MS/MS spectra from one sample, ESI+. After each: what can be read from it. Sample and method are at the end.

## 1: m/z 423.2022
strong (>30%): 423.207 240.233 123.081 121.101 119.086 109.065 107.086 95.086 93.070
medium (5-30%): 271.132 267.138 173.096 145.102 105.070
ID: Fragments with one fitting formula: 123.081 C8H11O+, 121.101 C9H13+, 119.086 C9H11+, 109.065 C7H9O+, 107.086 C8H11+, 105.070 C8H9+, 95.086 C7H11+, 93.070 C7H9+. No confident formula. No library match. Retention time: 8.6 min.

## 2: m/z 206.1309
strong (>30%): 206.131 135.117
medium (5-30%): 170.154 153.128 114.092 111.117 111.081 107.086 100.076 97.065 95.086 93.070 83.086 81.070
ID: Ion formula probably C10H21ClNO+. Confidence 0.80. Retention time: 8.6 min.
Peak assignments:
  206.131: precursor
  170.154: C10H20NO+ (HCl lost)
  114.092: C6H12NO+ (C4H9Cl lost)
  111.117: C8H15+ (C2H6ClNO lost)
  111.081: C7H11O+ (C3H10ClN lost)
  107.086: C8H11+ (C2H10ClNO lost)
  100.076: C5H10NO+
  97.065: C6H9O+
  95.086: C7H11+
  93.070: C7H9+
  83.086: C6H11+
  81.070: C6H9+

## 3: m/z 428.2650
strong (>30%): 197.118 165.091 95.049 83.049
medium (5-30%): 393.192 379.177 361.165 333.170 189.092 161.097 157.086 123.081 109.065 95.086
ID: C22H38NO7+; most likely C22H37NO7 as [M+H]+. No structure assigned. Confidence 0.84. Retention time: 8.6 min.
Peak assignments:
  333.170: C19H25O5+ (C3H13NO2 lost)
  197.118: C11H17O3+
  189.092: C12H13O2+
  165.091: C10H13O2+
  161.097: C11H13O+
  157.086: C8H13O3+
  123.081: C8H11O+
  109.065: C7H9O+
  95.086: C7H11+
  95.049: C6H7O+
  83.049: C5H7O+

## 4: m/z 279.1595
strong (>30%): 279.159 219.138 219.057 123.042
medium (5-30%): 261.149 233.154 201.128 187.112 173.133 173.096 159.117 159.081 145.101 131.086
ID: C16H23O4+; most likely C16H22O4 as [M+H]+. No structure assigned. Confidence 0.92. Retention time: 8.7 min.
Peak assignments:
  279.159: precursor
  261.149: C16H21O3+ (H2O lost)
  233.154: C15H21O2+ (CH2O2 lost)
  219.138: C14H19O2+ (C2H4O2 lost)
  201.128: C14H17O+ (C2H6O3 lost)
  187.112: C13H15O+ (C3H8O3 lost)
  173.133: C13H17+
  173.096: C12H13O+
  159.117: C12H15+
  159.081: C11H11O+
  131.086: C10H11+

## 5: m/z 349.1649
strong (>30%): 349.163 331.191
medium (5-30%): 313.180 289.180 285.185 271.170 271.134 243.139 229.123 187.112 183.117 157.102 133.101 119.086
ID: Ion formula C19H25O6+; adduct and structure open. Confidence 1.00. Retention time: 8.5 min.
Peak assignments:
  349.163: precursor
  271.170: C18H23O2+ (CH2O4 lost)
  271.134: C17H19O3+ (C2H6O3 lost)
  243.139: C16H19O2+
  229.123: C15H17O2+
  187.112: C13H15O+
  183.117: C14H15+
  157.102: C12H13+
  133.101: C10H13+
  119.086: C9H11+

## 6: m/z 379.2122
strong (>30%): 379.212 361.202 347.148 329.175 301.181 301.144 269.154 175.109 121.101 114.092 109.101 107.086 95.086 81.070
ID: Ion formula probably C21H31O6+. Confidence 0.87. Retention time: 8.6 min.
Peak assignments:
  379.212: precursor
  361.202: C21H29O5+ (H2O lost)
  329.175: C20H25O4+ (CH6O2 lost)
  301.181: C19H25O3+ (C2H6O3 lost)
  301.144: C18H21O4+ (C3H10O2 lost)
  269.154: C18H21O2+
  121.101: C9H13+
  109.101: C8H13+
  107.086: C8H11+
  95.086: C7H11+
  81.070: C6H9+

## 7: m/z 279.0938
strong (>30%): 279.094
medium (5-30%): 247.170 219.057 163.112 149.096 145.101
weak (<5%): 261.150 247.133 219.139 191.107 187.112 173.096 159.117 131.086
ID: Ion formula C18H16OP+; adduct and structure open. Retention time: 8.5 min.

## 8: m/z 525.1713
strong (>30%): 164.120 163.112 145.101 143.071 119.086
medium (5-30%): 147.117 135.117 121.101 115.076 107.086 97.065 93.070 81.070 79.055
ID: Fragments with one fitting formula: 163.112 C11H15O+, 147.117 C11H15+, 143.071 C7H11O3+, 135.117 C10H15+, 121.101 C9H13+, 119.086 C9H11+, 115.076 C6H11O2+, 107.086 C8H11+, 97.065 C6H9O+, 93.070 C7H9+, 81.070 C6H9+, 79.055 C6H7+. Candidate ion formulas, none certain: C23H29N2O12+ (100% of fragment height). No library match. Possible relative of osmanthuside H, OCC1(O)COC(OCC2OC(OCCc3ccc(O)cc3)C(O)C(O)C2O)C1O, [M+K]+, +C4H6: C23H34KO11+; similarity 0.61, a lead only. Retention time: 8.5 min.

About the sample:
Source given for the study: environmental samples
Acquired on: Q Exactive
Study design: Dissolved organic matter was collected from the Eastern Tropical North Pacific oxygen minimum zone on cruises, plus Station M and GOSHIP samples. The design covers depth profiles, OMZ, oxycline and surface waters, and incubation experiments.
Sample metadata: method: C18 reverse phase, Q Exactive, positive ESI; extract: solid phase extraction (PPL), methanol; material: dissolved organic matter from seawater (PPL extract); setting: Station M
Data set: Lab ETNP 2017 and 2018
